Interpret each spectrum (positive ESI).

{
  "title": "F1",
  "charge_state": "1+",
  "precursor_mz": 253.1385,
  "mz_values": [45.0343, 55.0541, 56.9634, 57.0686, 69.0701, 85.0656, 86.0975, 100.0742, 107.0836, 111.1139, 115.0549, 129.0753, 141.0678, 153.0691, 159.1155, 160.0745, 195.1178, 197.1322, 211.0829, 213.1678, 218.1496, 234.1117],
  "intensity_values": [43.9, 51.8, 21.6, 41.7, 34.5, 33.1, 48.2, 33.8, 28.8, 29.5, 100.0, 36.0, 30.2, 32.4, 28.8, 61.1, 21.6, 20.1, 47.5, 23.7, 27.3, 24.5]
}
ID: By mass alone: 55.0541 C4H7+. Observed at 631 s. CE 20.

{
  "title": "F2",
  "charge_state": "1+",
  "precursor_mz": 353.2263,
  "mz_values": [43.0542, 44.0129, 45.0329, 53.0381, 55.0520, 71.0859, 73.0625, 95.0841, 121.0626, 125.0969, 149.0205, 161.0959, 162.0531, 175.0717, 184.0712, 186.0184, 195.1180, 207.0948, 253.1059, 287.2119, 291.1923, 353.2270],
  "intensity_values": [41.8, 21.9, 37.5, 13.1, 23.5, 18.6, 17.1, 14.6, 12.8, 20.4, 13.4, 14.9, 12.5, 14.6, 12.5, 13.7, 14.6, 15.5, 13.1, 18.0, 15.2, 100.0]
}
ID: By mass alone: 53.0381 C4H5+, 45.0329 C2H5O+, 43.0542 C3H7+. The spectrum may be mixed. Observed at 630 s. CE 20.

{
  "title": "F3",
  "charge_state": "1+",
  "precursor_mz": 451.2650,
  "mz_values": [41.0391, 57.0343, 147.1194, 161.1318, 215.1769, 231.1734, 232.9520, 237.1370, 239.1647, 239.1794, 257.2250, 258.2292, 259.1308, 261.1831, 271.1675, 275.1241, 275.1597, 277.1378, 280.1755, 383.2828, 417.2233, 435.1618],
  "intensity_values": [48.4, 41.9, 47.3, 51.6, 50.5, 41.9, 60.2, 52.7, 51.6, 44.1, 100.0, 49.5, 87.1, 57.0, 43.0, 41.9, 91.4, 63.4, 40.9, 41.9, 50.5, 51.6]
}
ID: Tentative composition C25H39O7+. Observed at 631 s. CE 20.

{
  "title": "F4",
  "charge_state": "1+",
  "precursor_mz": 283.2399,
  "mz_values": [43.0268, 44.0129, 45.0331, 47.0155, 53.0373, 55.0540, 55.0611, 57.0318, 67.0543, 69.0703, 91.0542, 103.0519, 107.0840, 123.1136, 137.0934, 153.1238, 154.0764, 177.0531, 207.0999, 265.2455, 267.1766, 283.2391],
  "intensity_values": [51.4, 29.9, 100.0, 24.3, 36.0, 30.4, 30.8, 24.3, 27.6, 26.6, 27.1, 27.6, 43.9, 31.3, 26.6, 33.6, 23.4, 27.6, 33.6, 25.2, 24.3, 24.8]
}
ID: Tentative composition C21H31+. Another ion of the same compound would help confirm this. Much of the strong signal is not assigned to this ion. Observed at 630 s. CE 20.

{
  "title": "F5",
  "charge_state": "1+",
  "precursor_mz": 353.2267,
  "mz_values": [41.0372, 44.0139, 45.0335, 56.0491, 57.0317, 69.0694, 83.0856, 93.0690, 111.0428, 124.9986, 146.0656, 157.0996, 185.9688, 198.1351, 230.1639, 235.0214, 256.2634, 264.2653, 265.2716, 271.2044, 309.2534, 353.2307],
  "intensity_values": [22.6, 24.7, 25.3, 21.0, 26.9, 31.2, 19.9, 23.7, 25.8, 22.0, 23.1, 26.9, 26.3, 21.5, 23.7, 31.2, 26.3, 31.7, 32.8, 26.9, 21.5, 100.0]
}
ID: By mass alone: 157.0996 C12H13+, 111.0428 C6H7O2+, 93.0690 C7H9+, 69.0694 C5H9+, 56.0491 C3H6N+, 45.0335 C2H5O+. Observed at 631 s. CE 20.

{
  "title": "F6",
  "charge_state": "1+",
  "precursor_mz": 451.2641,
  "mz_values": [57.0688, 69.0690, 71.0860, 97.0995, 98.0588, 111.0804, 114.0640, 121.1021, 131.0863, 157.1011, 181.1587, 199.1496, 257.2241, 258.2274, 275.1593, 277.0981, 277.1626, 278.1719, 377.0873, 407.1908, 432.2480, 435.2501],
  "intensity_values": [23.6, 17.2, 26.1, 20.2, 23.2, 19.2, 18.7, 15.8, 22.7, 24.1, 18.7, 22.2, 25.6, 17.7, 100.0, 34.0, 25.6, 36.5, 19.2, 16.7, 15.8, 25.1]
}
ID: By mass alone: 98.0588 C5H8NO+, 69.0690 C5H9+. Observed at 633 s. CE 20.

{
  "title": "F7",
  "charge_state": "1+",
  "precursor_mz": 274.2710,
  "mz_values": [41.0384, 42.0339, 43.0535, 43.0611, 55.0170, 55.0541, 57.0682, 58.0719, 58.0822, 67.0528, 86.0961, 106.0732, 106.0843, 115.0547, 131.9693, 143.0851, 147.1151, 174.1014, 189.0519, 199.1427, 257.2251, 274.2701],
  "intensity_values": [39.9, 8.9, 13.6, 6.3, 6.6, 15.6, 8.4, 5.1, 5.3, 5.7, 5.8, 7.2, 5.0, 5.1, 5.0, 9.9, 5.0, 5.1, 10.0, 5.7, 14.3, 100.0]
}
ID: By mass alone: 55.0541 C4H7+, 55.0170 C3H3O+, 43.0535 C3H7+, 42.0339 C2H4N+, 41.0384 C3H5+. Observed at 629 s. CE 20.

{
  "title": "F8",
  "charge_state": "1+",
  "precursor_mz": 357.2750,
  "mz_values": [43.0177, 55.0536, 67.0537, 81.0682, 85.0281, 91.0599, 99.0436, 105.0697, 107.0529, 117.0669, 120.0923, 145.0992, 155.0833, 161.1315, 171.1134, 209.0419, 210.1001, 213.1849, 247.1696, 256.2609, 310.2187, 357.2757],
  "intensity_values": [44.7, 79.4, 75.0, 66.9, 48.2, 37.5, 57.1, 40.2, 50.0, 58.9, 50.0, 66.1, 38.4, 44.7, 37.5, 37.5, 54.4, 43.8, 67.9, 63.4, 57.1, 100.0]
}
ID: Tentative composition C24H37O2+. This scan alone may not settle the call. Observed at 632 s. CE 20.

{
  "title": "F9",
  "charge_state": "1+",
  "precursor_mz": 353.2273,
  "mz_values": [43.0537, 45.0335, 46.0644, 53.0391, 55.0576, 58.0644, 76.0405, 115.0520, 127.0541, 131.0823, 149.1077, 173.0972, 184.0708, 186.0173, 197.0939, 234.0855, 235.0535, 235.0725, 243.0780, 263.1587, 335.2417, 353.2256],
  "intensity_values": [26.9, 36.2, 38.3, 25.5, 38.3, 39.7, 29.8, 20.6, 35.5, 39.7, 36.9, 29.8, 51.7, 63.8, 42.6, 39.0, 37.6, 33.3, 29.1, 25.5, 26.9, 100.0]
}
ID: By mass alone: 58.0644 C3H8N+, 46.0644 C2H8N+, 45.0335 C2H5O+, 43.0537 C3H7+. Observed at 631 s. CE 20.

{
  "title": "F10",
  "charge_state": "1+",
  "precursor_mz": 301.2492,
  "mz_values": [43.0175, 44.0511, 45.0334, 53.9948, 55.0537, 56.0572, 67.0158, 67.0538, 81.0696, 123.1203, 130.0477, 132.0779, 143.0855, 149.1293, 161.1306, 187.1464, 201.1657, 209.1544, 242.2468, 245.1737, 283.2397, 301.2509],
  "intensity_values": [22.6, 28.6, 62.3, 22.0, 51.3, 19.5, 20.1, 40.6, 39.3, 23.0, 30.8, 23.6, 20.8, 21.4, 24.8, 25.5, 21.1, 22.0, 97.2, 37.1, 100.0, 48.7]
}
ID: Tentative composition C21H33O+. Observed at 631 s. CE 20.

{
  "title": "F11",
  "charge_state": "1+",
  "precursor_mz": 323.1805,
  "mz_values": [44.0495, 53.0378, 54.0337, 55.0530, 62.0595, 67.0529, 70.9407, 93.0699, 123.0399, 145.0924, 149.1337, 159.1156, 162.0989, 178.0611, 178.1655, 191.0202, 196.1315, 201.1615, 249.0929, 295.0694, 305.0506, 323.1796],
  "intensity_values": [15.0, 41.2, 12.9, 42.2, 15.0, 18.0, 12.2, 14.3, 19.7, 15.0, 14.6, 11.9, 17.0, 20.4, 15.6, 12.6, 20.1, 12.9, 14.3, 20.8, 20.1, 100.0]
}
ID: By mass alone: 159.1156 C12H15+, 62.0595 C2H8NO+, 54.0337 C3H4N+, 53.0378 C4H5+, 44.0495 C2H6N+. Observed at 632 s. CE 20.

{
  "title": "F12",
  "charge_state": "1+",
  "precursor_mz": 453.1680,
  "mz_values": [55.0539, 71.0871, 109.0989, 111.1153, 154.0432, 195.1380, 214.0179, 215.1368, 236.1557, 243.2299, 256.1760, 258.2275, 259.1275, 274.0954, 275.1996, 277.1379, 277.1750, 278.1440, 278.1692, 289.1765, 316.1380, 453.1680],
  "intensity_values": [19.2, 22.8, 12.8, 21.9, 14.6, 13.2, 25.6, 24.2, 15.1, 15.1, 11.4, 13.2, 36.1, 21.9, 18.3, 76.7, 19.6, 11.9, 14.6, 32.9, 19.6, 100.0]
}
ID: Tentative composition C20H30NaO10+. This scan alone may not settle the call. Observed at 631 s. CE 20.

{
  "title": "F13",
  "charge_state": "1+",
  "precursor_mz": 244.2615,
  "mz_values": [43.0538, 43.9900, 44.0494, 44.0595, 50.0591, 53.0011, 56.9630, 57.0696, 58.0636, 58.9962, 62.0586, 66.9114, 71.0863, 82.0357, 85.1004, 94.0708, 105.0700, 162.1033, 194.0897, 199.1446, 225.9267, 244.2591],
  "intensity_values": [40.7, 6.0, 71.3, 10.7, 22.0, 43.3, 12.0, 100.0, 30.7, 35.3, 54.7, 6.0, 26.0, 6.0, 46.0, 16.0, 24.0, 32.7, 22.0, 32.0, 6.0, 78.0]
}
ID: By mass alone: 85.1004 C6H13+, 57.0696 C4H9+, 44.0494 C2H6N+, 43.0538 C3H7+. Observed at 629 s. CE 20.

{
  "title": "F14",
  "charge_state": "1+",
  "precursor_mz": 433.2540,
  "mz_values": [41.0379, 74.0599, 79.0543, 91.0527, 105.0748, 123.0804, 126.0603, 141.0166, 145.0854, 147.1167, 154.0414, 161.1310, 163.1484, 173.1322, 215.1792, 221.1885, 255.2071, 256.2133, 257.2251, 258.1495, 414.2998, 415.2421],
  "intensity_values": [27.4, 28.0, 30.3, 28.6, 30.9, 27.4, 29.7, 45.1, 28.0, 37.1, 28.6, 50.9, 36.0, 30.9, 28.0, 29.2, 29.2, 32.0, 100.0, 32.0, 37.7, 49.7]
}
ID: Neutral losses: C6H8O6 to 257.2251. By mass alone: 161.1310 C12H17+, 145.0854 C7H13O3+, 74.0599 C3H8NO+, 41.0379 C3H5+. Observed at 631 s. CE 20.

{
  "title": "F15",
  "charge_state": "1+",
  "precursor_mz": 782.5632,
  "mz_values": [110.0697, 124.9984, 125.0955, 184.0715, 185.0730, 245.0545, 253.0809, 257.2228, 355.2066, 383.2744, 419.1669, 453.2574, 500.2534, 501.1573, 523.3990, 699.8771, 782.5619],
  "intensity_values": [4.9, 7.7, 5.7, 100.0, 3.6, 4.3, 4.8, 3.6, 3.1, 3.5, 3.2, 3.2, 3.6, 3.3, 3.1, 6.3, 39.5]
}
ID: Probably PC 36:4, C44H80NO8P, as [M+H]+. Confidence 0.74. Observed at 631 s. CE 20.
Peaks:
  124.9984 C2H6O4P+
  125.0955 C8H13O+
  184.0715 C5H15NO4P+
  253.0809 C9H18O6P+
  782.5619 C44H81NO8P+ precursor

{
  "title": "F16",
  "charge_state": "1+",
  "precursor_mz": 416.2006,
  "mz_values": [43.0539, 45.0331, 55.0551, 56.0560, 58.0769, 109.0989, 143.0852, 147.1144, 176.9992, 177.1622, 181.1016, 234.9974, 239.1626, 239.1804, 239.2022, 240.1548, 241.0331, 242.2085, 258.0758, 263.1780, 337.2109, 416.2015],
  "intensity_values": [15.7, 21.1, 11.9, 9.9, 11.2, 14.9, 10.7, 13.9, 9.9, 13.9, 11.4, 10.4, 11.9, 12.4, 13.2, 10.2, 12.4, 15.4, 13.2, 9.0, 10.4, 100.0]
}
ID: By mass alone: 45.0331 C2H5O+, 43.0539 C3H7+. Observed at 632 s. CE 20.

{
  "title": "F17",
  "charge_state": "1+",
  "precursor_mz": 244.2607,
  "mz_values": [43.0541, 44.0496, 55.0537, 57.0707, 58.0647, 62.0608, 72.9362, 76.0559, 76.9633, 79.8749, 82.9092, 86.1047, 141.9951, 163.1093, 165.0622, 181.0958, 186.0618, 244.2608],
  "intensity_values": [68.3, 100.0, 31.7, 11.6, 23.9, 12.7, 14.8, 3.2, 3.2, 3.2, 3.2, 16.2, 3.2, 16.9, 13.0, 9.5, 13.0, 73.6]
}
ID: Tentative composition C15H34NO+. Confidence 0.89. Observed at 629 s. CE 20.
Peaks:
  43.0541 C3H7+
  44.0496 C2H6N+
  55.0537 C4H7+
  58.0647 C3H8N+
  244.2608 C15H34NO+ precursor
Structure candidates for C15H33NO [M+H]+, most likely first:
  laurixamine, CCCCCCCCCCCCOCCCN 0.17
  not listed 0.83

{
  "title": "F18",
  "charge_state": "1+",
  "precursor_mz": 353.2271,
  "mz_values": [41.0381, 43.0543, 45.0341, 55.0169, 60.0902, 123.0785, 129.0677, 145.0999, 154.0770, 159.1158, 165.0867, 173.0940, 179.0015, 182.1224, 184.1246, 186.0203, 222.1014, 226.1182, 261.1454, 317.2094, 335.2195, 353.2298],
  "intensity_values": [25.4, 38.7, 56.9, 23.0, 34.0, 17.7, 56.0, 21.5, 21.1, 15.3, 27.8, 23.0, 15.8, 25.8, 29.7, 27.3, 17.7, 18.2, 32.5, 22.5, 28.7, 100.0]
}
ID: By mass alone: 159.1158 C12H15+, 145.0999 C11H13+, 55.0169 C3H3O+, 43.0543 C3H7+, 41.0381 C3H5+. Observed at 628 s. CE 20.

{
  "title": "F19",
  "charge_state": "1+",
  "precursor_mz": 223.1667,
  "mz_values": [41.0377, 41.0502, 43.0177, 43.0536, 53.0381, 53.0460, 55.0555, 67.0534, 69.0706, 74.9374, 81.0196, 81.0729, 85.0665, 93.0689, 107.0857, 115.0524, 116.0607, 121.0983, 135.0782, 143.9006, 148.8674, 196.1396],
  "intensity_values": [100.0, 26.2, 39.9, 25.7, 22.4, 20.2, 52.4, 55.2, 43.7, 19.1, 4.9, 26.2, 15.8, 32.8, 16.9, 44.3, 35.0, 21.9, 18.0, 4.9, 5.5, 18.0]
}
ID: Tentative composition C14H23O2+. This scan alone may not settle the call. Confidence 0.80. Observed at 629 s. CE 20.
Peaks:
  41.0377 C3H5+
  43.0177 C2H3O+
  43.0536 C3H7+
  53.0381 C4H5+
  67.0534 C5H7+
  93.0689 C7H9+
  107.0857 C8H11+
  115.0524 C9H7+
  116.0607 C9H8+•

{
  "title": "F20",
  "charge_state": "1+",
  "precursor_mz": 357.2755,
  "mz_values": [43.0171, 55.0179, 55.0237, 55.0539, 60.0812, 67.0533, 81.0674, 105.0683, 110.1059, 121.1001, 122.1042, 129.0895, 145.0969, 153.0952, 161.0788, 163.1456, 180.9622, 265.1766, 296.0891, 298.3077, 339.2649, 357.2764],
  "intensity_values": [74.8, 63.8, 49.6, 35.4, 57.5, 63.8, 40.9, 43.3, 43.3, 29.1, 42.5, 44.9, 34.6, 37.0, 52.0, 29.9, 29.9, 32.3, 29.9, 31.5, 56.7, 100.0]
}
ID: Neutral losses: H2O to 339.2649. By mass alone: 121.1001 C9H13+, 67.0533 C5H7+, 55.0539 C4H7+, 55.0179 C3H3O+, 43.0171 C2H3O+. Observed at 632 s. CE 20.

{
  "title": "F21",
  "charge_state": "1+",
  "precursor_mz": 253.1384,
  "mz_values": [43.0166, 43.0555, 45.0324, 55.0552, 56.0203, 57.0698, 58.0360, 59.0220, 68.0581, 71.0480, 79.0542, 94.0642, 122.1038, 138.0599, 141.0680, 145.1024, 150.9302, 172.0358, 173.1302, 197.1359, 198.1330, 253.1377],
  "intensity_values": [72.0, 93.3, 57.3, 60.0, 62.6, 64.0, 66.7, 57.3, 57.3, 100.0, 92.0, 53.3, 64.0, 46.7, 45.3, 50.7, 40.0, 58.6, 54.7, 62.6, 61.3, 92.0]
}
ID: By mass alone: 79.0542 C6H7+, 57.0698 C4H9+. Observed at 631 s. CE 20.

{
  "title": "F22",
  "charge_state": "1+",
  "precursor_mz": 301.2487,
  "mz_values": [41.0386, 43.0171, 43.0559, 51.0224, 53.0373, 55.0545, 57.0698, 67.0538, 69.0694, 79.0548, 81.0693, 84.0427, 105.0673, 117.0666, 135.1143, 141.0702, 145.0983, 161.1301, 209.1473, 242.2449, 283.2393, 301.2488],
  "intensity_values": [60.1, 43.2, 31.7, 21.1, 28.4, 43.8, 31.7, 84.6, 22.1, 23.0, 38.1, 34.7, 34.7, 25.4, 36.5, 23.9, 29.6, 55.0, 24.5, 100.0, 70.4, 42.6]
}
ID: Ion formula C21H33O+; adduct and structure open. This scan alone may not settle the call. Observed at 632 s. CE 20.

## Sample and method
Source: Homo sapiens
Instrument: Bruker TIMS tof MS
Preparation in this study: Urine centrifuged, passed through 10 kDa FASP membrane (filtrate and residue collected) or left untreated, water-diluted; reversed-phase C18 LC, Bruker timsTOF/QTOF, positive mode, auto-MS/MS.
Extract: FASP residue (concentrate)
Material: urine
Sample: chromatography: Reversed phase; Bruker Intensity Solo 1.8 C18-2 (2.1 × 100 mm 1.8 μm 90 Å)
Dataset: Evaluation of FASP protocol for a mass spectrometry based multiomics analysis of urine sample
